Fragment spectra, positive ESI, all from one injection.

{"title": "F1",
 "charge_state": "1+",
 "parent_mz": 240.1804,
 "peaks": [[234.961, 103], [226.936, 80], [203.934, 90], [195.123, 161, "C8H19O5+"], [152.070, 101], [133.086, 381], [90.063, 94], [89.060, 999, "C4H9O2+"], [84.960, 222], [70.065, 263]]}
Assignment: The ion is C10H26NO5+. A better scan would help confirm this. RT = 1.7 min

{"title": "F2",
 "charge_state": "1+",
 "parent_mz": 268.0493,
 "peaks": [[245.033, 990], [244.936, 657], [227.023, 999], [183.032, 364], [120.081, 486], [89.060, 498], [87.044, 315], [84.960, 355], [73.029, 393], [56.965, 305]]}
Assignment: By mass alone: 120.081 C8H10N+, 89.060 C4H9O2+, 87.044 C4H7O2+, 73.029 C3H5O2+. Often a marker: 120.081 (phenylalanine immonium), 89.060 (polyethylene glycol unit); isomers are possible. RT = 1.7 min

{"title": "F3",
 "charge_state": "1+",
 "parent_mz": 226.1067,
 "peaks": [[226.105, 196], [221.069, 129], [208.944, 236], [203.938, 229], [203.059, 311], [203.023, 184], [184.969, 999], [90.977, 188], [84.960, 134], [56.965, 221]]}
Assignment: Ion formula probably C11H16NO4+. A better scan would help confirm this. Some main peaks are unassigned, so the spectrum may be mixed. RT = 1.8 min

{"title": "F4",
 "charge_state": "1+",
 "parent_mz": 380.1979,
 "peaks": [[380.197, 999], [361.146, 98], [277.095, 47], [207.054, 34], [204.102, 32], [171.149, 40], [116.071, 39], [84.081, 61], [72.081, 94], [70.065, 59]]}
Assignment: By mass alone: 171.149 C9H19N2O+, 116.071 C5H10NO2+, 84.081 C5H10N+, 72.081 C4H10N+, 70.065 C4H8N+. Often a marker: 84.081 (lysine or pipecolate immonium), 70.065 (proline immonium); isomers are possible. RT = 2.0 min

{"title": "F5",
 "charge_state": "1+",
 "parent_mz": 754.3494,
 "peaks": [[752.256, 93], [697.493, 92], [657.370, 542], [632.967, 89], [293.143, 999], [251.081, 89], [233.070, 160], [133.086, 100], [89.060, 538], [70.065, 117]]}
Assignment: By mass alone: 89.060 C4H9O2+, 70.065 C4H8N+. Often a marker: 89.060 (polyethylene glycol unit); isomers are possible. RT = 2.9 min

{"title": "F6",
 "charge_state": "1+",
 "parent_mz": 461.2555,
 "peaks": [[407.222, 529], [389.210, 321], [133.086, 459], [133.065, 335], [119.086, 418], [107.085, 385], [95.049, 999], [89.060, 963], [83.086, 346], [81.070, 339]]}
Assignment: By mass alone: 119.086 C9H11+, 107.085 C8H11+, 89.060 C4H9O2+, 83.086 C6H11+, 81.070 C6H9+. Often a marker: 89.060 (polyethylene glycol unit); isomers are possible. RT = 4.5 min

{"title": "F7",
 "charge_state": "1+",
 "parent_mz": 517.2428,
 "peaks": [[245.116, 547, "C15H17O3+"], [237.127, 259, "C17H17O+"], [199.112, 451, "C14H15O+"], [187.112, 253, "C13H15O+"], [185.096, 911, "C13H13O+"], [173.096, 272, "C12H13O+"], [135.117, 241, "C10H15+"], [95.049, 999, "C6H7O+"], [89.060, 231, "C4H9O2+"], [81.034, 377, "C5H5O+"]]}
Assignment: Ion C28H37O9+, likely [M+H]+ of C28H36O9; structure open. RT = 4.6 min

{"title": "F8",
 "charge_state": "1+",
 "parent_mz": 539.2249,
 "peaks": [[539.222, 642, "precursor"], [479.200, 147], [193.050, 139, "C10H9O4+"], [177.112, 122, "C8H17O4+"], [133.086, 496], [98.984, 121, "C2H4KO2+"], [89.060, 999, "C4H9O2+"], [87.044, 334, "C4H7O2+"], [81.070, 146, "C6H9+"], [73.029, 212, "C3H5O2+"]]}
Assignment: Ion formula probably C25H40KO10+. This ion alone may not settle the call. RT = 4.6 min

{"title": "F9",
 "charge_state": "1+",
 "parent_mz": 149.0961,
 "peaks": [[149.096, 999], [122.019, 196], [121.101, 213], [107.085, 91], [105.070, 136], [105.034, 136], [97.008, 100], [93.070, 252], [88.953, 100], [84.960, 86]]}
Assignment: The ion is C10H13O+. RT = 4.8 min

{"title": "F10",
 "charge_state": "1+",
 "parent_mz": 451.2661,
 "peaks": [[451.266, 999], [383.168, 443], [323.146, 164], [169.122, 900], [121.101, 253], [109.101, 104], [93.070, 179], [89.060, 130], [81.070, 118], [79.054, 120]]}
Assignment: By mass alone: 121.101 C9H13+, 109.101 C8H13+, 93.070 C7H9+, 89.060 C4H9O2+, 81.070 C6H9+, 79.054 C6H7+. RT = 4.8 min

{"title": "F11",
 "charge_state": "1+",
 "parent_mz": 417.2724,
 "peaks": [[417.272, 999, "precursor"], [399.287, 147], [389.131, 190], [381.316, 68], [333.104, 63], [285.137, 173], [205.099, 203], [95.085, 78, "C7H11+"], [89.060, 97], [81.070, 68, "C6H9+"]]}
Assignment: Ion formula probably C22H38N2NaO4+. This ion alone may not settle the call. RT = 4.9 min

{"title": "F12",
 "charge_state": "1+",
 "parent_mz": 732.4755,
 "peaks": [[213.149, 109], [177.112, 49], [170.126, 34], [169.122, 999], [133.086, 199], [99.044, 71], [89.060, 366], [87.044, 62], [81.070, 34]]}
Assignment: Ranked ion formulas (unconfirmed): C34H70NO15+ (94% of fragment height). By mass alone: 89.060 C4H9O2+, 87.044 C4H7O2+. Often a marker: 89.060 (polyethylene glycol unit); isomers are possible. RT = 5.0 min

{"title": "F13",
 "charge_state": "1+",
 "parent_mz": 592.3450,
 "peaks": [[206.103, 41], [205.099, 999, "C10H18ClO2+"], [177.112, 45, "C8H17O4+"], [133.086, 196], [97.101, 38], [89.060, 283, "C4H9O2+"], [87.044, 53, "C4H7O2+"], [81.070, 52, "C6H9+"], [73.029, 38], [55.055, 39]]}
Assignment: Ion C26H55ClNO11+, likely [M+NH4]+ of C26H51ClO11; structure open. RT = 5.1 min.
Candidates for C26H51ClO11 [M+NH4]+, with the chance of each: O=C(CCCCCCCCl)OCCOCCOCCOCCOCCOCCOCCOCCOCCO (in silico), p=21% | none of these, p=79%

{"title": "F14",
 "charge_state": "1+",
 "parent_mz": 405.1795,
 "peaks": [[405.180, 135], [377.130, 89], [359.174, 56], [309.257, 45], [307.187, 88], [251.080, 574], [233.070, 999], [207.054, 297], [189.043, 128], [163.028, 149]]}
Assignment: Ranked ion formulas (unconfirmed): C16H29N4O6S+ (91% of fragment height). RT = 5.1 min

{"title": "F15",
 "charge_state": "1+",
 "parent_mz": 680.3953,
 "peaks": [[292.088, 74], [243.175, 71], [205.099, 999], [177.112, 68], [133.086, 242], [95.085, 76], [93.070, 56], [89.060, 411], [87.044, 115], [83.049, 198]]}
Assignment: By mass alone: 95.085 C7H11+, 93.070 C7H9+, 89.060 C4H9O2+, 87.044 C4H7O2+, 83.049 C5H7O+. Often a marker: 89.060 (polyethylene glycol unit); isomers are possible. RT = 5.1 min

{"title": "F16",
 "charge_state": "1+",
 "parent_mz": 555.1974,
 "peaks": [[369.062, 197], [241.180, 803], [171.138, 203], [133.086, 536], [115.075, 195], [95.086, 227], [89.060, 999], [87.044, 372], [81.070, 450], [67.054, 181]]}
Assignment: Ranked ion formulas (unconfirmed): C28H31N2O10+ (88% of fragment height). By mass alone: 95.086 C7H11+, 89.060 C4H9O2+, 87.044 C4H7O2+, 81.070 C6H9+, 67.054 C5H7+. Often a marker: 89.060 (polyethylene glycol unit); isomers are possible. RT = 5.1 min

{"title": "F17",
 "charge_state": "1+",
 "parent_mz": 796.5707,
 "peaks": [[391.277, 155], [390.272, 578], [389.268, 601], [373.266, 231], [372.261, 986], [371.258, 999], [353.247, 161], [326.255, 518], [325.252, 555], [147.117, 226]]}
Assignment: Ion formula probably C48H78NO8+. RT = 5.4 min

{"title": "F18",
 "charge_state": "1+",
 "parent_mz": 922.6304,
 "peaks": [[228.204, 56], [227.201, 999, "C14H27O2+"], [177.112, 31], [133.086, 137], [89.060, 266, "C4H9O2+"], [87.044, 50, "C4H7O2+"]]}
Assignment: Tentatively CCCCCCCCCCCC(=O)OCCOCCOCCOCCOCCOCCOCCOCCOCCOCCOCCOCCOCCOCCOCCOCCO or a related isomer (C44H88O18, [M+NH4]+). Class: Fatty Acyls. RT = 6.5 min.
Candidates for C44H88O18 [M+NH4]+, with the chance of each: CCCCCCCCCCCC(=O)OCCOCCOCCOCCOCCOCCOCCOCCOCCOCCOCCOCCOCCOCCOCCOCCO, p=53% | none of these, p=47%

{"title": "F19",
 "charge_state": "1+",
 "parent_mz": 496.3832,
 "peaks": [[436.275, 90], [435.271, 131], [375.250, 67], [228.204, 72], [227.201, 999, "C14H27O2+"], [171.138, 268, "C10H19O2+"], [109.101, 65, "C8H13+"], [95.085, 94, "C7H11+"], [81.070, 95, "C6H9+"], [57.071, 63]]}
Assignment: Ion formula probably C25H54NO8+. This spectrum alone may not be enough to confirm it. RT = 7.2 min

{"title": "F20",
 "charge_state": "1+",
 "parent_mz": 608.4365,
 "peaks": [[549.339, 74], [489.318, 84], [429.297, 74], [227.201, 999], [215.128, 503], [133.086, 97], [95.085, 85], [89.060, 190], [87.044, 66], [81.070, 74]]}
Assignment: By mass alone: 95.085 C7H11+, 89.060 C4H9O2+, 87.044 C4H7O2+, 81.070 C6H9+. Often a marker: 89.060 (polyethylene glycol unit); isomers are possible. RT = 7.5 min

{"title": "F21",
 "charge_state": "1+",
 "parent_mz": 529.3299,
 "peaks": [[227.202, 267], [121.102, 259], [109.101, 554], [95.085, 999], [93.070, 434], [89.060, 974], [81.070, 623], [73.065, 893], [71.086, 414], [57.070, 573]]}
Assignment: By mass alone: 121.102 C9H13+, 109.101 C8H13+, 95.085 C7H11+, 93.070 C7H9+, 89.060 C4H9O2+, 81.070 C6H9+, 73.065 C4H9O+, 71.086 C5H11+, 57.070 C4H9+. Often a marker: 89.060 (polyethylene glycol unit); isomers are possible. RT = 7.9 min

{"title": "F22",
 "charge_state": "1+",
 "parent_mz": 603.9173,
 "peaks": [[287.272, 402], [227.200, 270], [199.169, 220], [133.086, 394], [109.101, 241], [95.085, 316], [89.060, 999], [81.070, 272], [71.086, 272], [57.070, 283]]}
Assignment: By mass alone: 109.101 C8H13+, 95.085 C7H11+, 89.060 C4H9O2+, 81.070 C6H9+, 71.086 C5H11+, 57.070 C4H9+. Often a marker: 89.060 (polyethylene glycol unit); isomers are possible. RT = 8.0 min

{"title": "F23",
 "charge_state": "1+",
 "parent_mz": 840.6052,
 "peaks": [[311.295, 44, "C20H39O2+"], [284.265, 39], [283.263, 999, "C18H35O2+"], [259.154, 34], [215.128, 554, "C11H19O4+"], [133.086, 73], [107.086, 36], [89.060, 146, "C4H9O2+"], [87.044, 37], [79.054, 33]]}
Assignment: Ion C43H86NO14+, likely [M+NH4]+ of C43H82O14; structure open. RT = 8.4 min.
Candidates for C43H82O14 [M+NH4]+, with the chance of each: CCCCCCCCCCCCCCCC(=O)OCCOCCOCCOCCOCCOCCOCCOCCOCCOC(=O)CCCCCCCC(=O)O (in silico), p=17% | none of these, p=83%

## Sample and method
Species: Homo sapiens
MS platform: Q Exactive
Study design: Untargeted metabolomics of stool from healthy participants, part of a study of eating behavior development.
Method: C18 RP-UHPLC, Q Exactive, positive mode
Extract: ethanol-water (9:1)
Clinical group: healthy
Material: stool
Title: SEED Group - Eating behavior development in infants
